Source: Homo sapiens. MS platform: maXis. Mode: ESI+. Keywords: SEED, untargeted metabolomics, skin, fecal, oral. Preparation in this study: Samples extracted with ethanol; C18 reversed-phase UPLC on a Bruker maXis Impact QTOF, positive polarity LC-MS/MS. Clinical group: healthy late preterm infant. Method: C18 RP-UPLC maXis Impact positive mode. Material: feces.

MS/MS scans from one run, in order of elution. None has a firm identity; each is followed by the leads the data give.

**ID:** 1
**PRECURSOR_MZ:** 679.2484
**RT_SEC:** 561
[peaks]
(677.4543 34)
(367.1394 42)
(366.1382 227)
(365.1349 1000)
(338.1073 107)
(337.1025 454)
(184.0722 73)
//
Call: Candidate ion formulas, none certain: C29H43O18+, score 0.32.

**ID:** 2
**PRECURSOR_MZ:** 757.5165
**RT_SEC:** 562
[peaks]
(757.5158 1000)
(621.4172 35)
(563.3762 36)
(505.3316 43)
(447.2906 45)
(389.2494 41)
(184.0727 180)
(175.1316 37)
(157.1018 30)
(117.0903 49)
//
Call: By mass alone: 157.1018 C12H13+.

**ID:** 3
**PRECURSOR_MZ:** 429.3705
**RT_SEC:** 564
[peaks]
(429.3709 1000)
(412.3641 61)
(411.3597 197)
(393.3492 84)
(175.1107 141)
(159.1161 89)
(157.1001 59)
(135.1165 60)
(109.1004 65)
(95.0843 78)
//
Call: Mass differences fit H2O to 411.3597, 2 H2O to 393.3492. C29H49O2+; most likely C29H48O2 as [M+H]+. No structure assigned. A better scan would help confirm this.
Possible structures for C29H48O2 [M+H]+ (probability): CCC(CCC(C)C1CCC2C3C(=O)C=C4CC(O)CCC4(C)C3CCC12C)C(C)C: 0.27; CCC(CCC(C)C1CCC2C3C(C=O)=C4CC(O)CCC4(C)C3CCC12C)C(C)C: 0.08; Stigmastane-3,6-dione, CCC(CCC(C)C1CCC2C3CC(=O)C4CC(=O)CCC4(C)C3CCC12C)C(C)C: 0.04; CCC(CCC(C)C1CCC2C3C(=O)C(=O)C4CCCCC4(C)C3CCC12C)C(C)C: 0.03; other: 0.58

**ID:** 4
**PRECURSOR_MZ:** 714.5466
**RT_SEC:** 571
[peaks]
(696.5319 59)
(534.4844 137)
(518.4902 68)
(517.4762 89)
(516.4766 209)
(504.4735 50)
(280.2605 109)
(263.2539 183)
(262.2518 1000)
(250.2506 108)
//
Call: Mass differences fit C6H12O6 to 534.4844. Fragment formulas: 534.4844 C34H64NO3+, 518.4902 C34H64NO2+, 517.4762 C38H61+, 516.4766 C34H62NO2+, 504.4735 C33H62NO2+, 262.2518 C18H32N+. A weak lead: HexCer 34:2;O3, C40H75NO9, [M+H]+.

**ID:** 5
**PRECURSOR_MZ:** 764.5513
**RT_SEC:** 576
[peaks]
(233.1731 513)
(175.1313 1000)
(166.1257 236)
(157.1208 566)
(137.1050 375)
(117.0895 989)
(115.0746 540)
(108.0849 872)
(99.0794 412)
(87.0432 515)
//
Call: By mass alone: 87.0432 C4H7O2+.

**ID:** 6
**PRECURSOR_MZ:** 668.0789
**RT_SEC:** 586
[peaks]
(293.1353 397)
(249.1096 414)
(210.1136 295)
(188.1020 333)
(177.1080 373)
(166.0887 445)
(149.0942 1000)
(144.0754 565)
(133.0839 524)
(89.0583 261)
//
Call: By mass alone: 144.0754 C5H10N3O2+, 89.0583 C4H9O2+. Commonly read as 89.0583 (polyethylene glycol unit), though other structures fit.

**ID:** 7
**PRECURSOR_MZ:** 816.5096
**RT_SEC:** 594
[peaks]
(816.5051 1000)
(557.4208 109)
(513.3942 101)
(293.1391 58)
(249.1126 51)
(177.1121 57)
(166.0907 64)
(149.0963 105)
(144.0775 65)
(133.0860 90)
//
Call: Unassigned.

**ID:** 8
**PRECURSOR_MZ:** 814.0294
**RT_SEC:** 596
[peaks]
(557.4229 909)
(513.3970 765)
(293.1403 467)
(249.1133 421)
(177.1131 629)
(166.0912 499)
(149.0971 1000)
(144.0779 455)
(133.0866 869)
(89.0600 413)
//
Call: By mass alone: 89.0600 C4H9O2+. Commonly read as 89.0600 (polyethylene glycol unit), though other structures fit.

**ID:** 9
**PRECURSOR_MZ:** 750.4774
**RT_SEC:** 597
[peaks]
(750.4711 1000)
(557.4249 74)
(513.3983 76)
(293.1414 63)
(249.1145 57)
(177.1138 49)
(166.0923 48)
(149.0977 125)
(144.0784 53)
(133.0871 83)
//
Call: Unassigned.

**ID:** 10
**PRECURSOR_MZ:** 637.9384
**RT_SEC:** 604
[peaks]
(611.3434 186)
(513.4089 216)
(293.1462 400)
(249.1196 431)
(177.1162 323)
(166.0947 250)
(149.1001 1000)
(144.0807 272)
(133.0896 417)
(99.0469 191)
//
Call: Unassigned.

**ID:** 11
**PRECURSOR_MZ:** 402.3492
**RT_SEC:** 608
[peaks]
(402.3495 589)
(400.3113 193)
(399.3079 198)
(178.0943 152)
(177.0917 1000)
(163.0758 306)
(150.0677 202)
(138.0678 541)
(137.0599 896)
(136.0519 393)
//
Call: Candidate ion formulas, none certain: C25H44N3O+, score 0.55. Top candidate: [M+H]+ of C25H43N3O. Assuming C25H44N3O+: main product ions: 150.0677 C7H8N3O+, 138.0678 C6H8N3O+, 136.0519 C6H6N3O+.

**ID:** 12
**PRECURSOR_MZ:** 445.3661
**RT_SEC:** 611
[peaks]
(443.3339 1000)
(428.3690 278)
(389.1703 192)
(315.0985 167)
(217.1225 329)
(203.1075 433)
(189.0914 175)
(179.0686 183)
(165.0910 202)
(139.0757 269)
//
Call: C29H49O3+; most likely C29H48O3 as [M+H]+. No structure assigned. Class: Prenol lipids. A better scan would help confirm this.
Possible structures for C29H48O3 [M+H]+ (probability): Cc1c(C)c2c(c(C)c1O)CCC(C)(CCCC(C)CCCC(C)CCCC(C)C=O)O2 (in silico): 0.06; Cc1c(C)c2c(c(C)c1O)CC(=O)C(C)(CCCC(C)CCCC(C)CCCC(C)C)O2: 0.03; Cc1c(C)c2c(c(C)c1O)CCC(C)(CCCC(C)CCCC(C)CCCC1(C)CO1)O2 (in silico): 0.03; other: 0.88

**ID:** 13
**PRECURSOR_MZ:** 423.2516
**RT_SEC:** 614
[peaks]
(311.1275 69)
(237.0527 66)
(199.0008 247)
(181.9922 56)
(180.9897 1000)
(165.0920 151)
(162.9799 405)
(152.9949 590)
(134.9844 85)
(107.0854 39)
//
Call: C20H40O7P+; most likely C20H39O7P as [M+H]+. No structure assigned. A better scan would help confirm this.
Possible structures for C20H39O7P [M+H]+ (probability): dibutyl 2-dibutoxyphosphorylbutanedioate, CCCCOC(=O)CC(C(=O)OCCCC)P(=O)(OCCCC)OCCCC: 0.30; (1,4-dioctoxy-1,4-dioxobutan-2-yl)phosphonic acid, CCCCCCCCOC(=O)CC(C(=O)OCCCCCCCC)P(=O)(O)O: 0.11; other: 0.59

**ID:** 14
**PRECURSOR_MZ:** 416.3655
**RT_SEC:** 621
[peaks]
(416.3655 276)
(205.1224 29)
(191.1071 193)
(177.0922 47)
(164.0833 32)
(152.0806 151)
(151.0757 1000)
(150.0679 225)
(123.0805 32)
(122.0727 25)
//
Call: Candidate ion formulas, none certain: C26H46N3O+, score 0.50.

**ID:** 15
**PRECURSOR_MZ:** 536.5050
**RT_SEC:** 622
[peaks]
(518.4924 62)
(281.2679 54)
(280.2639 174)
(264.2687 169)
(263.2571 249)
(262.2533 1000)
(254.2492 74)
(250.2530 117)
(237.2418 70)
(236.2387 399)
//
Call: C34H66NO3+; most likely C34H65NO3 as [M+H]+. No structure assigned. A better scan would help confirm this.

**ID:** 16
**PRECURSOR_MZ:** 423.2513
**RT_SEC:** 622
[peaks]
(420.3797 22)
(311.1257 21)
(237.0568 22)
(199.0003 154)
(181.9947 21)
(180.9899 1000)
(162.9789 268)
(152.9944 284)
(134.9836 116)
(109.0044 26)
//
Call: Peaks explained: 180.9899 C4H6O6P+, 162.9789 C4H4O5P+, 152.9944 C3H6O5P+. Tentatively dibutyl 2-dibutoxyphosphorylbutanedioate, CCCCOC(=O)CC(C(=O)OCCCC)P(=O)(OCCCC)OCCCC (C20H39O7P, [M+H]+).
Possible structures for C20H39O7P [M+H]+ (probability): dibutyl 2-dibutoxyphosphorylbutanedioate, CCCCOC(=O)CC(C(=O)OCCCC)P(=O)(OCCCC)OCCCC: 0.64; other: 0.36

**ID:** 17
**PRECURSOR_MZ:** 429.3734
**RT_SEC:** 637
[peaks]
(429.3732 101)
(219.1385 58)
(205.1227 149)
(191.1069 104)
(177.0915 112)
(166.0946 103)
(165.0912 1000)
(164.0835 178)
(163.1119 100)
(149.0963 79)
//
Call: Assigned ions: 205.1227 C13H17O2+, 177.0915 C11H13O2+, 165.0912 C10H13O2+. C29H49O2+; most likely C29H48O2 as [M+H]+. No structure assigned.
Possible structures for C29H48O2 [M+H]+ (probability): C=C(C)CCCC(C)CCCC(C)CCCC1(C)CCc2c(C)c(O)c(C)c(C)c2O1: 0.30; C=C(C)C(CCC(C)CCCC(C)C)CCC1(C)CCc2c(C)c(O)c(C)c(C)c2O1: 0.03; other: 0.67

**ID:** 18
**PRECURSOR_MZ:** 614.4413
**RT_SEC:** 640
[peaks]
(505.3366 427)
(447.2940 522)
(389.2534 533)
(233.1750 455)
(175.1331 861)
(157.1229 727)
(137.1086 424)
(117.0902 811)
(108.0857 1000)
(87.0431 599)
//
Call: By mass alone: 137.1086 C8H13N2+, 87.0431 C4H7O2+.

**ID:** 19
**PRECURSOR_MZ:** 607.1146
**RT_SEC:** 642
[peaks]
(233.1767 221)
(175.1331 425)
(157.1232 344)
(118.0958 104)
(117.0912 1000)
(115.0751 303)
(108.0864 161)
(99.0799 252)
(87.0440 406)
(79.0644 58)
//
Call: By mass alone: 87.0440 C4H7O2+.

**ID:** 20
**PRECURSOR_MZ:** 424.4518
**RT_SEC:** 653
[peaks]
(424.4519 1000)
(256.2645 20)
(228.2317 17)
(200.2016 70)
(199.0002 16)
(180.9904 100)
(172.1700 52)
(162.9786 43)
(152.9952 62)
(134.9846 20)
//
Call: The ion is C28H58NO+. A better scan would help confirm this.

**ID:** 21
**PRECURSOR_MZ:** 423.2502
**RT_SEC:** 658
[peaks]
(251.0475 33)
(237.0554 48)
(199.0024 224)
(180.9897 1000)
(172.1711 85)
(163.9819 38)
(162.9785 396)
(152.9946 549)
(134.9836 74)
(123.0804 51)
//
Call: Peaks explained: 180.9897 C4H6O6P+, 152.9946 C3H6O5P+. Tentatively dibutyl 2-dibutoxyphosphorylbutanedioate, CCCCOC(=O)CC(C(=O)OCCCC)P(=O)(OCCCC)OCCCC (C20H39O7P, [M+H]+).
Possible structures for C20H39O7P [M+H]+ (probability): dibutyl 2-dibutoxyphosphorylbutanedioate, CCCCOC(=O)CC(C(=O)OCCCC)P(=O)(OCCCC)OCCCC: 0.63; other: 0.37

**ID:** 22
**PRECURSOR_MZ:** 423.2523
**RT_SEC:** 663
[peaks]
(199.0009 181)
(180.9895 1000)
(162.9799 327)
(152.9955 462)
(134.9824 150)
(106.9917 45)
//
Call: Tentatively dibutyl 2-dibutoxyphosphorylbutanedioate, CCCCOC(=O)CC(C(=O)OCCCC)P(=O)(OCCCC)OCCCC (C20H39O7P, [M+H]+). A better scan would help confirm this.
Possible structures for C20H39O7P [M+H]+ (probability): dibutyl 2-dibutoxyphosphorylbutanedioate, CCCCOC(=O)CC(C(=O)OCCCC)P(=O)(OCCCC)OCCCC: 0.58; other: 0.42

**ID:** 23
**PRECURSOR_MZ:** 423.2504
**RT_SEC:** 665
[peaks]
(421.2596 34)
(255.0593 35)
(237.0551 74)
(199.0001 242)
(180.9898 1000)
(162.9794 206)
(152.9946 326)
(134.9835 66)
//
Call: Fragments: 199.0001 C4H8O7P+, 180.9898 C4H6O6P+, 162.9794 C4H4O5P+, 152.9946 C3H6O5P+. Tentatively dibutyl 2-dibutoxyphosphorylbutanedioate, CCCCOC(=O)CC(C(=O)OCCCC)P(=O)(OCCCC)OCCCC (C20H39O7P, [M+H]+).
Possible structures for C20H39O7P [M+H]+ (probability): dibutyl 2-dibutoxyphosphorylbutanedioate, CCCCOC(=O)CC(C(=O)OCCCC)P(=O)(OCCCC)OCCCC: 0.63; other: 0.37

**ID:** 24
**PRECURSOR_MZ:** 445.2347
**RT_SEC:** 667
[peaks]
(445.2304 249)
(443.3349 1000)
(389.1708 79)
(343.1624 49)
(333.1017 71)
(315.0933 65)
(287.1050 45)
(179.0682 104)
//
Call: The ion is C20H39NaO7P+. This ion alone may not settle the call. Some main peaks are unassigned, so the spectrum may be mixed.

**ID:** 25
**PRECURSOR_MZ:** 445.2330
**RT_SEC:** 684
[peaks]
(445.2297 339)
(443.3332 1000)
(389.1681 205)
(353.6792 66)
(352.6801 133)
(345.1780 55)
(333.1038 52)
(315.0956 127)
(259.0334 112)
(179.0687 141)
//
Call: Mass differences fit C4H8 to 389.1681. Main product ions: 389.1681 C16H31NaO7P+, 315.0956 C12H21NaO6P+, 259.0334 C8H13NaO6P+, 179.0687 C8H12NaO3+. Tentative composition C20H39NaO7P+.

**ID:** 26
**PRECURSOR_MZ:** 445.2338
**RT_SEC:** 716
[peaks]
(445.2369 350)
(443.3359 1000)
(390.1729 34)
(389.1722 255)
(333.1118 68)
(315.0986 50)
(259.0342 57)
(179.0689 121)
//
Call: Mass differences fit C4H8 to 389.1722. Peaks explained: 389.1722 C16H31NaO7P+, 315.0986 C12H21NaO6P+, 259.0342 C8H13NaO6P+. Tentative composition C20H39NaO7P+. Some main peaks are unassigned, so the spectrum may be mixed.

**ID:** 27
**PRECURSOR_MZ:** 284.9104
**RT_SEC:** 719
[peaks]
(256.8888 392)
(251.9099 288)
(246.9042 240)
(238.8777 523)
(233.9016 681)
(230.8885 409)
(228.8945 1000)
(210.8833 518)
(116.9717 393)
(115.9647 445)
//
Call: Likely inorganic or metal-containing ion.

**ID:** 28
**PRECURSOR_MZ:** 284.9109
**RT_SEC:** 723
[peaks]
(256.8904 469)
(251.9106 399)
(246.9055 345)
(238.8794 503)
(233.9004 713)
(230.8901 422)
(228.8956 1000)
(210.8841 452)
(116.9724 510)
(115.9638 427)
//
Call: Likely inorganic or metal-containing ion.

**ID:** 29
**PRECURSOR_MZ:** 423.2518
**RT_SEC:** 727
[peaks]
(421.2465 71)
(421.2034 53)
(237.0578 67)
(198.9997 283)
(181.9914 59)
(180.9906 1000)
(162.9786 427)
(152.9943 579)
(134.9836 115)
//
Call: Tentatively dibutyl 2-dibutoxyphosphorylbutanedioate, CCCCOC(=O)CC(C(=O)OCCCC)P(=O)(OCCCC)OCCCC (C20H39O7P, [M+H]+). A better scan would help confirm this.
Possible structures for C20H39O7P [M+H]+ (probability): dibutyl 2-dibutoxyphosphorylbutanedioate, CCCCOC(=O)CC(C(=O)OCCCC)P(=O)(OCCCC)OCCCC: 0.58; other: 0.42

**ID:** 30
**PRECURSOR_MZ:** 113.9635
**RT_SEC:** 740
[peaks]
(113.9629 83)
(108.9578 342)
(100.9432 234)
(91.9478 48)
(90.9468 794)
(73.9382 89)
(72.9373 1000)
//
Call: Likely inorganic or metal-containing ion.
